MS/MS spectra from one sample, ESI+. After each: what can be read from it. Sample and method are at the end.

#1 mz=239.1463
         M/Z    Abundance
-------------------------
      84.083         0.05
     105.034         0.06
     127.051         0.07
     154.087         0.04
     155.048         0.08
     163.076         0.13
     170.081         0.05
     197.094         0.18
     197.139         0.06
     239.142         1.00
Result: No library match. No formula scored well. Eluted at 13.6 min.

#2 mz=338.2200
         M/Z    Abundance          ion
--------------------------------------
      83.087         0.14     C6H11+
      84.082         0.20
      88.113         0.53    C5H14N+
     100.113         1.00    C6H14N+
     127.087         0.13  C6H11N2O+
     237.169         0.11
     239.144         0.40 C17H19O+ (C4H9N3 lost)
     254.187         0.20
     255.144         0.37
     296.197         0.31
Result: C21H28N3O+; most likely C21H27N3O as [M+H]+. No structure assigned. A better scan would help confirm this. Eluted at 16.6 min.
Chance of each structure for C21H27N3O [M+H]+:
Metodesnitazene, CCN(CC)CCn1c(Cc2ccc(OC)cc2)nc2ccccc21: 38%
not listed: 62%

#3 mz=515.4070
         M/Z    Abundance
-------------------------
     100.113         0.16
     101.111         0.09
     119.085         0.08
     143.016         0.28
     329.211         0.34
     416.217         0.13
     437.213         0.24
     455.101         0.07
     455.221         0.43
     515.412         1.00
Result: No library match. No formula scored well. Fragments with one fitting formula: 119.085 C9H11+, 100.113 C6H14N+. Eluted at 16.0 min.

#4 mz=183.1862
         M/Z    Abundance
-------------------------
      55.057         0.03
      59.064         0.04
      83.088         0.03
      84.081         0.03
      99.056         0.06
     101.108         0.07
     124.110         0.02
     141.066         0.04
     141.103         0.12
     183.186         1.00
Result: C11H23N2+; most likely C11H22N2 as [M+H]+. No structure assigned. Eluted at 14.1 min.

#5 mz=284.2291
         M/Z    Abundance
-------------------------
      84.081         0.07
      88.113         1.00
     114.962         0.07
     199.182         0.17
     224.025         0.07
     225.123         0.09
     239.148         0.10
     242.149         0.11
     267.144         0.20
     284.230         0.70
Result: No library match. No formula scored well. Fragments with one fitting formula: 84.081 C5H10N+. Eluted at 16.1 min.

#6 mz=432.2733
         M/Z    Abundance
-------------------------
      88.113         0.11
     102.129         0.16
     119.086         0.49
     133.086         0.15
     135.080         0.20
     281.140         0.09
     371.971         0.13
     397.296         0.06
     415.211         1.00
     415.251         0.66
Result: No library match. No formula scored well. Fragments with one fitting formula: 119.086 C9H11+, 102.129 C6H16N+, 88.113 C5H14N+. Eluted at 16.3 min.

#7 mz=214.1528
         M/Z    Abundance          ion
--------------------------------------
      85.041         0.18
     112.967         0.08
     113.035         0.30 C4H5N2O2+ (C6H15N lost)
     113.952         0.23
     127.087         0.41 C6H11N2O+ (C4H9NO lost)
     154.977         0.14
     155.082         0.27 C7H11N2O2+ (C3H9N lost)
     172.988         0.53
     197.128         0.54 C10H17N2O2+ (NH3 lost)
     214.156         1.00  precursor
Result: C10H20N3O2+; most likely C10H19N3O2 as [M+H]+. No structure assigned. Eluted at 12.5 min.

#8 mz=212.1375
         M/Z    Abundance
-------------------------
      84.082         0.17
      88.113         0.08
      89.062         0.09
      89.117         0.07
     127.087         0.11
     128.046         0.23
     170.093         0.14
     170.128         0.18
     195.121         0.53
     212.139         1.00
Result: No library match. No formula scored well. Neutral losses: C2H2O to 170.128. Fragments with one fitting formula: 88.113 C5H14N+. Eluted at 16.2 min.

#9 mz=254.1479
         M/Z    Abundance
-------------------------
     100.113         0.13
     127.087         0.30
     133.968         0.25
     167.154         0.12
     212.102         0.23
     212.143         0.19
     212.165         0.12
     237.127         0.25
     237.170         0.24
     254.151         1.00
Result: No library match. No formula scored well. Neutral losses: C3H6 to 212.102. Fragments with one fitting formula: 167.154 C10H19N2+, 100.113 C6H14N+. Eluted at 13.6 min.

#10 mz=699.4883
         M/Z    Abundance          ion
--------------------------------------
     120.967         0.01
     429.235         0.01
     579.533         0.19 C35H72NaO4+ (C2HO4P lost)
     601.515         0.25 C37H70NaO4+ (H3PO4 lost)
     639.163         0.01
     639.215         0.01
     699.492         1.00  precursor
Result: C37H73NaO8P+; most likely C37H73O8P as [M+Na]+. No structure assigned. A better scan would help confirm this. Eluted at 13.3 min.

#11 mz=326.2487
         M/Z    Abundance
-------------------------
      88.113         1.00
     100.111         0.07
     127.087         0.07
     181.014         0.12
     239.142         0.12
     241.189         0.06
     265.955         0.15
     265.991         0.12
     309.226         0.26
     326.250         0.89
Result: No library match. Candidate ion formulas, none certain: C22H32NO+, score 0.31. Fragments with one fitting formula: 88.113 C5H14N+. Eluted at 13.7 min.

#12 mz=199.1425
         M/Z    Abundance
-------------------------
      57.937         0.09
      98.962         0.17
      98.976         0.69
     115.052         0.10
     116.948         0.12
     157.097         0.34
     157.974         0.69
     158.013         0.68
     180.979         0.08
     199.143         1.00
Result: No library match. No formula scored well. Neutral losses: C3H6 to 157.097. Eluted at 15.9 min.

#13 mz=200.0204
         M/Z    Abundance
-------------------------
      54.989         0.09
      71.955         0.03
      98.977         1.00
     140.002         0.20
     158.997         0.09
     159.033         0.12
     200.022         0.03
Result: Reads as calcium adduct ion (CaC6H10NO4+). Eluted at 16.8 min.

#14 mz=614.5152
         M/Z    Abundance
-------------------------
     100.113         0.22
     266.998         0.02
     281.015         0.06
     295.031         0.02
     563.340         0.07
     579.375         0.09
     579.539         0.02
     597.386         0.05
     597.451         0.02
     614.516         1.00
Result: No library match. No formula scored well. Fragments with one fitting formula: 100.113 C6H14N+. Eluted at 15.9 min.

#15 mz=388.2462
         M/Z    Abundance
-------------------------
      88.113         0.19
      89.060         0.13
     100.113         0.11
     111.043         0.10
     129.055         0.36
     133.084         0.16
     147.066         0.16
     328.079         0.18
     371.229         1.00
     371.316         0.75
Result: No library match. No formula scored well. Fragments with one fitting formula: 100.113 C6H14N+, 89.060 C4H9O2+, 88.113 C5H14N+. Eluted at 14.4 min.

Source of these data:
Source: Homo sapiens
Material: plasma
Clinical group: scleroderma, low risk of PAH
Method: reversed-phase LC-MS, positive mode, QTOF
Treatment: rest
Dataset: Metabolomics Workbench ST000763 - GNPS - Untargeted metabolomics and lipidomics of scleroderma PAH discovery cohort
